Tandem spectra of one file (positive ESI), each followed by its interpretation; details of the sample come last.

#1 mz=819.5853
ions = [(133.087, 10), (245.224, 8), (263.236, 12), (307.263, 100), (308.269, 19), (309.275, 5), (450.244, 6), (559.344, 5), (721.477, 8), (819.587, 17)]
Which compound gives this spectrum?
Tentatively the lipid PS 37:2 (C43H80NO10P, [M+NH4]+). Confidence 0.59. tR 657 s.
Peak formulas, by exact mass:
- 721.477 C36H70N2O10P+ (C7H14 lost)
- 819.587 C43H84N2O10P+ (precursor)

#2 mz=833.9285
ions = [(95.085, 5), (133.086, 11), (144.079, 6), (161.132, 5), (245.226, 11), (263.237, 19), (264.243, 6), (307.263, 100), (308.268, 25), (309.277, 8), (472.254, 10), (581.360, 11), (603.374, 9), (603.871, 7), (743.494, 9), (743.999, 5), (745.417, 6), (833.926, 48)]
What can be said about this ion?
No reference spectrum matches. No formula scored well. By mass alone: 161.132 C12H17+. tR 677 s.

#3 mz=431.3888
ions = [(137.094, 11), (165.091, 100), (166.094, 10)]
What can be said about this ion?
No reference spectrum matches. Candidate ion formulas, none certain: C29H51O2+ (score 0.60, explains 49%). The first would be C29H50O2 as [M+H]+. tR 222 s.

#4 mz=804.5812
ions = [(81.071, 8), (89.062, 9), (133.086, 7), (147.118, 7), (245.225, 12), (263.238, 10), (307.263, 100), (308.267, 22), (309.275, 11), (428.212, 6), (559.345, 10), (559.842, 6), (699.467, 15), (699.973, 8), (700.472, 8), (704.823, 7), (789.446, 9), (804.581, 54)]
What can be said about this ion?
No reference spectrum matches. No formula scored well. By mass alone: 81.071 C6H9+. tR 684 s.

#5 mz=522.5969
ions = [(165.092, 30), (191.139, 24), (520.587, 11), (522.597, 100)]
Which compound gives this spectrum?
The ion is C36H76N+. This scan alone may not settle the call. tR 598 s.

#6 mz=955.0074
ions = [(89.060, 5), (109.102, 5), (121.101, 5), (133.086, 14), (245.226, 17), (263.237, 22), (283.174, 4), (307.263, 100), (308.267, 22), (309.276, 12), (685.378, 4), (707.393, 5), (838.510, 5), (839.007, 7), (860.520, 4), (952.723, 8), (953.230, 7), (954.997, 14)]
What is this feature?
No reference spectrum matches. No formula scored well. By mass alone: 121.101 C9H13+. tR 656 s.

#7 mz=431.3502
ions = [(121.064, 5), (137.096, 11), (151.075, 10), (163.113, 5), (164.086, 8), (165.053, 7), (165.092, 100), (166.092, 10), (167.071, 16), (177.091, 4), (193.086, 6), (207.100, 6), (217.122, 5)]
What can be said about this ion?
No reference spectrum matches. Candidate ion formulas, none certain: C28H47O3+ (score 0.42, explains 69%). By mass alone: 167.071 C9H11O3+, 165.092 C10H13O2+. tR 548 s.

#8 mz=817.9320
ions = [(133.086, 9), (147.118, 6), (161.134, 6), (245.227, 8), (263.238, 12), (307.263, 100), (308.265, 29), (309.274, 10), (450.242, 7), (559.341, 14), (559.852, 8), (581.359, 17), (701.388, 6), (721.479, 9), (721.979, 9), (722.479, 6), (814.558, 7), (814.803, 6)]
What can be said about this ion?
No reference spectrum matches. No formula scored well. By mass alone: 147.118 C11H15+. tR 686 s.

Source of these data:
Acquired on: maXis
Run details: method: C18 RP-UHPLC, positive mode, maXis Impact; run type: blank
Dataset: GFOP - Food - Plate8 normalLQ
